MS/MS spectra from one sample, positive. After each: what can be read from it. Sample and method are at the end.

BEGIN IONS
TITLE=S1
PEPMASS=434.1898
434.189 100 precursor
169.098 45 C8H13N2O2+
201.070 38
127.086 34 C6H11N2O+
392.180 25 C15H30N5O3S2+ (loss of C2H2O)
323.156 23
416.179 17 C17H30N5O3S2+ (loss of H2O)
105.066 14 C3H9N2O2+
374.170 11 C15H28N5O2S2+ (loss of C2H4O2)
272.142 11
129.104 9 C6H13N2O+
181.060 9
257.199 9 C12H25N4O2+ (loss of C5H7NO2S2)
170.101 9
306.130 9
110.072 9 C5H8N3+
375.163 9
235.055 8 C11H11N2O2S+ (loss of C6H21N3O2S)
END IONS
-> Ion C17H32N5O4S2+, likely [M+H]+ of C17H31N5O4S2; structure open. This scan alone may not settle the call. Elutes at 26 s.

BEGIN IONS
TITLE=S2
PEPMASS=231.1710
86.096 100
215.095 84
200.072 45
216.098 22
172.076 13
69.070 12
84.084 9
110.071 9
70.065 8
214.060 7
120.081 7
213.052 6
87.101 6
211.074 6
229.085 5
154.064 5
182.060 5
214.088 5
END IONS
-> Ion formula C11H23N2O3+; adduct and structure open. This scan alone may not settle the call. Elutes at 43 s.

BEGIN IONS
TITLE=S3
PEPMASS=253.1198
120.081 100 C8H10N+ (loss of C4H7NO4)
148.113 53 C10H14N+ (loss of C2H3NO4)
175.122 22
103.054 19 C8H7+ (loss of C4H10N2O4)
84.081 16 C5H10N+ (loss of C7H7NO4)
158.094 10
121.083 9
133.088 9
129.102 8 C6H13N2O+ (loss of C6H4O3)
132.079 7
146.097 6 C10H12N+ (loss of C2H5NO4)
164.085 6
143.075 5
166.088 5 C9H12NO2+ (loss of C3H5NO2)
82.067 5
163.122 5
160.102 5
144.076 5
END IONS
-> Tentatively Ser-phe, NC(CO)C(=O)NC(Cc1ccccc1)C(=O)O or a related isomer (C12H16N2O4, [M+H]+). Likely class: Carboxylic acids and derivatives. Elutes at 45 s.
Candidates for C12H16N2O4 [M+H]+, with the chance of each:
Ser-phe, NC(CO)C(=O)NC(Cc1ccccc1)C(=O)O 0.38
H-Phe-Ser-OH, NC(Cc1ccccc1)C(=O)NC(CO)C(=O)O 0.03
none of these 0.59

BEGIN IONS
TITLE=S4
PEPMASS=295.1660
136.062 100 C4H10NO4+ (loss of C11H13N)
120.082 29 C8H10N+ (loss of C7H13NO4)
86.096 13 C5H12N+
84.045 8 C4H6NO+
166.087 7 C9H12NO2+ (loss of C6H11NO2)
165.057 5 C9H9O3+ (loss of C6H14N2O)
137.063 5
135.065 4 C5H11O4+ (loss of C10H12N2)
145.073 3
168.108 3
102.055 3
123.045 3
110.070 3
69.071 3
END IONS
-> Ion C15H23N2O4+, likely [M+H]+ of C15H22N2O4; structure open. Likely class: Carboxylic acids and derivatives. Elutes at 60 s.
Candidates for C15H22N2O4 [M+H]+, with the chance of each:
H-Leu-Tyr-OH, CC(C)CC(N)C(=O)NC(Cc1ccc(O)cc1)C(=O)O 0.12
Ile-Tyr, CCC(C)C(N)C(=O)NC(Cc1ccc(O)cc1)C(=O)O 0.03
none of these 0.85

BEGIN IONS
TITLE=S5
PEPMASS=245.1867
86.097 100 C5H12N+ (loss of C7H13NO3)
214.087 40
229.109 12
84.083 10
186.094 6
132.100 6
129.101 5
147.113 5 C6H15N2O2+ (loss of C6H10O)
215.092 5
69.072 5
110.070 5
72.079 4
134.058 4
END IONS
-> Tentatively Leucylleucine, CC(C)CC(N)C(=O)NC(CC(C)C)C(=O)O or a related isomer (C12H24N2O3, [M+H]+). Likely class: Carboxylic acids and derivatives. This scan alone may not settle the call. Elutes at 94 s.
Candidates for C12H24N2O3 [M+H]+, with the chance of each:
Leucylleucine, CC(C)CC(N)C(=O)NC(CC(C)C)C(=O)O 0.11
Isoleucylisoleucine, CCC(C)C(N)C(=O)NC(C(=O)O)C(C)CC 0.05
H-Leu-Ile-OH, CCC(C)C(NC(=O)C(N)CC(C)C)C(=O)O 0.05
H-Ile-Leu-OH, CCC(C)C(N)C(=O)NC(CC(C)C)C(=O)O 0.03
none of these 0.76

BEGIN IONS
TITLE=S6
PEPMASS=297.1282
120.081 100 C8H10N+ (loss of C6H11NO3S)
121.084 17
129.103 11 C6H13N2O+ (loss of C8H8O2S)
84.083 10
136.076 8 C8H10NO+ (loss of C6H11NO2S)
84.047 7
86.095 7
103.055 7 C8H7+ (loss of C6H14N2O3S)
70.065 5 C4H8N+
195.108 5
END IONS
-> Tentatively H-Phe-Met-OH, CSCCC(NC(=O)C(N)Cc1ccccc1)C(=O)O or a related isomer (C14H20N2O3S, [M+H]+). Likely class: Carboxylic acids and derivatives. Elutes at 139 s.
Candidates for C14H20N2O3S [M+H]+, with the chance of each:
H-Phe-Met-OH, CSCCC(NC(=O)C(N)Cc1ccccc1)C(=O)O 0.69
none of these 0.31

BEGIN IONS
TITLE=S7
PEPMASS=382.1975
173.129 100 C8H17N2O2+
86.097 26 C5H12N+
136.076 26 C8H10NO+
165.054 15 C9H9O3+
129.103 13 C6H13N2O+
174.132 9
182.081 8 C9H12NO3+
84.081 8 C5H10N+
110.071 8 C5H8N3+
147.043 6
137.079 5
123.045 4 C7H7O2+
128.107 4
295.163 4
120.081 4
188.072 3
84.046 3
87.053 3
END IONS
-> Ion C18H28N3O6+, likely [M+H]+ of C18H27N3O6; structure open. Likely class: Polypeptides. Elutes at 147 s.
Candidates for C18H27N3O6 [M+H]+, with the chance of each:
Ser-Leu-Tyr, CC(C)CC(NC(=O)C(N)CO)C(=O)NC(Cc1ccc(O)cc1)C(=O)O 0.30
Ser-Ile-Tyr, CCC(C)C(NC(=O)C(N)CO)C(=O)NC(Cc1ccc(O)cc1)C(=O)O 0.12
none of these 0.58

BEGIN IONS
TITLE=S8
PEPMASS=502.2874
187.108 100 C8H15N2O3+
215.103 92 C9H15N2O4+
314.172 28 C14H24N3O5+ (loss of C8H16N2O3)
171.149 28 C9H19N2O+
189.123 13 C8H17N2O3+
72.081 12 C4H10N+
199.145 10 C10H19N2O2+
216.107 8
188.111 8
142.087 5 C7H12NO2+
129.103 5 C6H13N2O+
315.172 4
169.099 3
413.240 3
201.122 3
102.055 3
286.178 3
84.082 3
END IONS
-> Tentative composition C22H40N5O8+. This spectrum alone may not be enough to confirm it. Elutes at 150 s.

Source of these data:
Organism or sample type: Homo sapiens
Mass spectrometer: maXis
Study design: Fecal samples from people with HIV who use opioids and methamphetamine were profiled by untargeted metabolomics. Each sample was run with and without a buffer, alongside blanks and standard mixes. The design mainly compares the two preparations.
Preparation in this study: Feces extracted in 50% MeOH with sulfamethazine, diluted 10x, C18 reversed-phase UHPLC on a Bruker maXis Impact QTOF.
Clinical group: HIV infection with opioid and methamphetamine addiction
Treatment: with buffer
Material: feces
Extract: 50% methanol
Method: C18 RP-UHPLC, Bruker maXis Impact
Study: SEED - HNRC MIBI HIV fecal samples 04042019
Tags: CMI, SEED, HIV, fecal, Human
MassIVE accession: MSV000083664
